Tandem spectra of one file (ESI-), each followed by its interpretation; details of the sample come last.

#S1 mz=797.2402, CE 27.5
strong (>30%): 325.0720 [C18H13O6-] 561.1562 [C34H25O8-]
medium (5-30%): 116.9285 324.0640 [C18H12O6-•]
weak (<5%): 279.0668 297.0771 307.0623 443.1149 679.1956 797.2421 [C50H37O10- (precursor)]
Interpretation: Ion formula probably C50H37O10-. Confidence 0.64.
Chance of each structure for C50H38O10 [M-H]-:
  O=C(Cc1ccccc1)Oc1c(OC(=O)Cc2ccccc2)c(-c2ccc(O)cc2)c(OC(=O)Cc2ccccc2)c(OC(=O)Cc2ccccc2)c1-c1ccc(O)cc1 0.38
  none of these 0.62

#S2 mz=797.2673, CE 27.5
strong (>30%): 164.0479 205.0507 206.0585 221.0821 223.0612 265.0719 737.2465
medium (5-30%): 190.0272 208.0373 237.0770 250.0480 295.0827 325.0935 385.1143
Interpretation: Losses from the precursor: C2H4O2 to 737.2465.

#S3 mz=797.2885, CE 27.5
strong (>30%): 150.0322 [C8H6O3-•] 164.0480 [C9H8O3-•] 165.0557 [C9H9O3-] 208.0378 [C10H8O5-•] 223.0613 [C11H11O5-] 419.1349 [C21H23O9-] 797.2897 [C37H49O19- (precursor)]
medium (5-30%): 149.0242 [C8H5O3-] 175.0403 [C10H7O3-] 179.0712 [C10H11O3-] 180.0429 195.0664 [C10H11O4-] 205.0515 [C11H9O4-] 601.2139 [C27H37O15-]
Interpretation: Ion formula probably C37H49O19-. Confidence 0.63.

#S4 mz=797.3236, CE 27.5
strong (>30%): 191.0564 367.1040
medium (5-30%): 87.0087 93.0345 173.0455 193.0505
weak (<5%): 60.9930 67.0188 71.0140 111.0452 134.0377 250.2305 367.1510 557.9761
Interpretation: Small ions: 93.0345 C6H5O-, 87.0087 C3H3O3-. Often a marker: 93.0345 (phenolate); isomers are possible.

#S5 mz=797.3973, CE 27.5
strong (>30%): 797.3976 [C40H61O16- (precursor)]
medium (5-30%): 59.0138 [C2H3O2-] 71.0137 [C3H3O2-] 89.0244 [C3H5O3-] 101.0243 [C4H5O3-] 258.1617 [C17H22O2-•] 271.1693 341.2481 [C23H33O2-] 411.2905 [C27H39O3-] 429.3004 [C27H41O4-] 522.2829 [C28H42O9-•] 590.3471 [C33H50O9-•] 591.3545 [C33H51O9-] 753.4086 [C39H61O14- loss of CO2]
Interpretation: Ion C40H61O16-, likely [M-H]- of C40H62O16; structure open. Confidence 0.78.

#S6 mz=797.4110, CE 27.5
strong (>30%): 225.1135 [C12H17O4-] 241.0121 [C6H10O8P-] 243.1238 [C12H19O5-] 797.4103 [C37H66O16P- (precursor)]
medium (5-30%): 78.9589 [O3P-] 99.0087 [C4H3O3-] 116.9285 152.9959 [C3H6O5P-] 181.1233 [C11H17O2-] 207.1024 [C12H15O3-] 255.2333 [C16H31O2-]
weak (<5%): 199.1350 [C11H19O3-] 737.3941 757.5845
Interpretation: Likely the lipid PI 28:2;O3 (C37H67O16P, [M-H]-). Confidence 0.86.

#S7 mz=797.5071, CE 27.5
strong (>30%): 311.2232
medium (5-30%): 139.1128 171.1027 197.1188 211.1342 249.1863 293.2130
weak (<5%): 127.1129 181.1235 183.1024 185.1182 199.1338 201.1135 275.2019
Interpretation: Small ions: 171.1027 C9H15O3-, 139.1128 C9H15O-.

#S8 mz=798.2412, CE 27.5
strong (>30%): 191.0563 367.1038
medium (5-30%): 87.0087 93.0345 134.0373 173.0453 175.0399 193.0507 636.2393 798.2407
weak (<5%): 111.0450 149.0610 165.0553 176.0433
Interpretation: Small ions: 93.0345 C6H5O-, 87.0087 C3H3O3-. Often a marker: 93.0345 (phenolate); isomers are possible.

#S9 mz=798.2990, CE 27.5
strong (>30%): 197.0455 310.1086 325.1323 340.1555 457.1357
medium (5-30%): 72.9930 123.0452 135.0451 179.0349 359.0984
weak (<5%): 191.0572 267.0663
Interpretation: Small ions: 123.0452 C7H7O2-, 72.9930 C2HO3-.

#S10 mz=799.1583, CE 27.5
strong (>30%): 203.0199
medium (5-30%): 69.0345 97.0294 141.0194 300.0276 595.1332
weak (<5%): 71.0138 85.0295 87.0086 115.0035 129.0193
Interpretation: Small ions: 97.0294 C5H5O2-, 69.0345 C4H5O-.

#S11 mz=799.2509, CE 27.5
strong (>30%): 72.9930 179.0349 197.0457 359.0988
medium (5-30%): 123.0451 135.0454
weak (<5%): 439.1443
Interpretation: Small ions: 123.0451 C7H7O2-, 72.9930 C2HO3-.

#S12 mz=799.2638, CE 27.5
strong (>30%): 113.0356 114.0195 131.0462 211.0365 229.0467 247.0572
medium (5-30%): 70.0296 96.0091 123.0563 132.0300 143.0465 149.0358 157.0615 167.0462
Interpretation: Small ions: 157.0615 C6H9N2O3-, 143.0465 C5H7N2O3-, 123.0563 C6H7N2O-, 114.0195 C4H4NO3-, 113.0356 C4H5N2O2-, 96.0091 C4H2NO2-, 70.0296 C3H4NO-.

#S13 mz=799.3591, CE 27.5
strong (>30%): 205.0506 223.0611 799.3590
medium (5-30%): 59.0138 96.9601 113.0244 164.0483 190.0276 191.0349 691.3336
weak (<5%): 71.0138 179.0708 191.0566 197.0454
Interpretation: Small ions: 113.0244 C5H5O3-, 71.0138 C3H3O2-, 59.0138 C2H3O2-.

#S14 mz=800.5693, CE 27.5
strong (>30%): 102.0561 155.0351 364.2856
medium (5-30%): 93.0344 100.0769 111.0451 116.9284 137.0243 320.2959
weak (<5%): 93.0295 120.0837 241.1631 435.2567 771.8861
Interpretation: Small ions: 155.0351 C7H7O4-, 111.0451 C6H7O2-, 102.0561 C4H8NO2-, 100.0769 C5H10NO-, 93.0344 C6H5O-. Often a marker: 93.0344 (phenolate); isomers are possible.

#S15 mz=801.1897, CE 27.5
strong (>30%): 173.0454 [C7H9O5-] 300.0276 [C15H8O7-•] 301.0348 [C15H9O7-] 463.0891 [C21H19O12-]
medium (5-30%): 93.0345 [C6H5O-] 163.0399 [C9H7O3-] 191.0562 [C7H11O6-] 337.0934 [C16H17O8-] 367.1038 [C17H19O9-]
weak (<5%): 151.0036 178.9986 255.0298 271.0251 464.0920
Interpretation: Ion formula probably C37H37O20-. Confidence 0.85.

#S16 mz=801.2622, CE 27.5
strong (>30%): 72.9931 [C2HO3-] 135.0453 [C8H7O2-] 353.1028 [C20H17O6-] 429.1405 [C19H25O11-] 783.2532 [C39H43O17- loss of H2O] 801.2621 [C39H45O18- (precursor)]
medium (5-30%): 59.0138 [C2H3O2-] 71.0138 [C3H3O2-] 89.0244 [C3H5O3-] 99.0088 [C4H3O3-] 113.0244 [C5H5O3-] 323.0925 [C19H15O5-] 338.0798 [C19H14O6-•] 771.2495 [C38H43O17- loss of CH2O]
Interpretation: Ion formula probably C39H45O18-. Confidence 0.64.

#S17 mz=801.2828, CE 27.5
strong (>30%): 181.0507 [C9H9O4-] 417.1560 [C22H25O8-] 579.2089 [C28H35O13-]
medium (5-30%): 166.0269 [C8H6O4-•] 387.1083 [C20H19O8-] 402.1324 [C21H22O8-•]
weak (<5%): 59.0138 [C2H3O2-] 193.0501 205.0865 402.1836
Interpretation: Tentatively Eleutheroside E, COc1cc(C2OCC3C(c4cc(OC)c(OC5OC(CO)C(O)C(O)C5O)c(OC)c4)OCC23)cc(OC)c1OC1OC(CO)C(O)C(O)C1O or a related isomer (C34H46O18, [M+CH3COO]-). Likely class: Lignan glycosides. Confidence 0.52.
Chance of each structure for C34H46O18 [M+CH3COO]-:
  Eleutheroside E, COc1cc(C2OCC3C(c4cc(OC)c(OC5OC(CO)C(O)C(O)C5O)c(OC)c4)OCC23)cc(OC)c1OC1OC(CO)C(O)C(O)C1O 0.52
  none of these 0.48

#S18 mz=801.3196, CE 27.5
strong (>30%): 59.0138 [C2H3O2-] 135.0453 [C8H7O2-] 181.1234 [C11H17O2-] 523.2188 [C26H35O11-] 801.3203 [C37H53O19- (precursor)]
medium (5-30%): 71.0137 [C3H3O2-] 89.0244 [C3H5O3-] 101.0244 [C4H5O3-] 113.0243 [C5H5O3-] 115.0400 [C5H7O3-] 195.1392 [C12H19O2-] 225.1133 [C12H17O4-] 297.0980 [C14H17O7-] 703.2827 [C32H47O17- loss of C5H6O2]
Interpretation: Ion formula probably C37H53O19-. Confidence 0.75.

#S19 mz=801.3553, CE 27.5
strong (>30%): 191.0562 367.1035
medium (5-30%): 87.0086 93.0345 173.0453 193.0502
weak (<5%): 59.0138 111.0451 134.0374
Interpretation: Small ions: 93.0345 C6H5O-, 87.0086 C3H3O3-. Often a marker: 93.0345 (phenolate); isomers are possible.

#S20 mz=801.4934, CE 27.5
strong (>30%): 152.9958 [C3H6O5P-] 433.2365 [C21H38O7P-]
medium (5-30%): 78.9590 [O3P-]
weak (<5%): 96.9696 171.0063 279.2331
Interpretation: Ion formula probably C42H74O12P-. Confidence 0.82.

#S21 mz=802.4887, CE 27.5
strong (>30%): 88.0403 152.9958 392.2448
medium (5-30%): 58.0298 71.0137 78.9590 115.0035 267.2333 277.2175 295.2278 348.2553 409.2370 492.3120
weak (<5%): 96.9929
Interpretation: Small ions: 115.0035 C4H3O4-, 88.0403 C3H6NO2-, 71.0137 C3H3O2-, 58.0298 C2H4NO-.

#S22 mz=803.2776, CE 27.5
strong (>30%): 134.0374 [C8H6O2-•] 178.0271 [C9H6O4-•] 180.0428 [C9H8O4-•] 193.0506 [C10H9O4-] 195.0663 [C10H11O4-] 419.1350 [C21H23O9-] 577.1935 [C28H33O13-] 803.2777 [C39H47O18- (precursor)]
medium (5-30%): 149.0609 [C9H9O2-] 165.0188 [C8H5O4-] 175.0399 [C10H7O3-] 297.0774 [C17H13O5-] 312.1012 [C18H16O5-•] 371.1142 [C20H19O7-]
Interpretation: Ion formula probably C39H47O18-. Confidence 0.80.

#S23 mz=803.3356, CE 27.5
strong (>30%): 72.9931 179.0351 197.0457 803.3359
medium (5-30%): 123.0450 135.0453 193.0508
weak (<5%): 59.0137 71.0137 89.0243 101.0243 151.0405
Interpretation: Small ions: 123.0450 C7H7O2-, 72.9931 C2HO3-.

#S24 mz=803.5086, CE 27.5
strong (>30%): 152.9958 [C3H6O5P-] 433.2361 [C21H38O7P-]
medium (5-30%): 78.9590 [O3P-]
weak (<5%): 96.9697 143.0887 171.0067 305.2548 498.0861
Interpretation: Ion formula probably C42H76O12P-. Likely class: Glycerophospholipids. Confidence 0.87.

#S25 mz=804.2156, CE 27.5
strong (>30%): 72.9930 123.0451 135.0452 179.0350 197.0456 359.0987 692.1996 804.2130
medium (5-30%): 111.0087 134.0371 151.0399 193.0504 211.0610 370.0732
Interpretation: Small ions: 123.0451 C7H7O2-, 111.0087 C5H3O3-, 72.9930 C2HO3-.

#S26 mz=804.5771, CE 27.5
strong (>30%): 269.2487 [C17H33O2-] 277.2179 [C18H29O2-] 295.2282 [C18H31O3-] 494.3251 [C24H49NO7P-]
medium (5-30%): 171.1024 [C9H15O3-] 195.1397 [C12H19O2-] 224.0691 [C7H15NO5P-] 804.5768 [C43H83NO10P- (precursor)]
weak (<5%): 78.9590 [O3P-] 142.0906 152.9958 234.2914 494.3925 745.5135
Interpretation: Likely the lipid PC O-34:2;O (C42H82NO8P, [M+HCOO]-). Confidence 0.78.

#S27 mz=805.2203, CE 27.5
strong (>30%): 111.0451 [C6H7O2-] 127.0401 [C6H7O3-] 155.0350 [C7H7O4-] 199.0250 [C8H7O6-] 363.0727 [C17H15O9-]
medium (5-30%): 137.0243 [C7H5O3-] 145.0294 [C9H5O2-] 163.0403 [C9H7O3-]
weak (<5%): 59.0139 81.0346 119.0499 217.0356 409.1513 443.1559
Interpretation: Ion formula probably C37H41O20-. Confidence 0.51.

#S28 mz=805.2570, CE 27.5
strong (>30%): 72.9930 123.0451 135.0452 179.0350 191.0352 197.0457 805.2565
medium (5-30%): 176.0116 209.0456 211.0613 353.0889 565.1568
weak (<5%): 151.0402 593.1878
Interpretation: Small ions: 123.0451 C7H7O2-, 72.9930 C2HO3-.

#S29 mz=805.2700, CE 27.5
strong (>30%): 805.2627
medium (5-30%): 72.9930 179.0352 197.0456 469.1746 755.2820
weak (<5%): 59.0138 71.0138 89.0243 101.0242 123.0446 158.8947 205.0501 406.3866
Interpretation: Small ions: 101.0242 C4H5O3-, 89.0243 C3H5O3-, 72.9930 C2HO3-, 71.0138 C3H3O2-, 59.0138 C2H3O2-. Often a marker: 89.0243 (lactate); isomers are possible.

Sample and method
Study organism: Coptis chinensis
MS platform: Q Exactive
Data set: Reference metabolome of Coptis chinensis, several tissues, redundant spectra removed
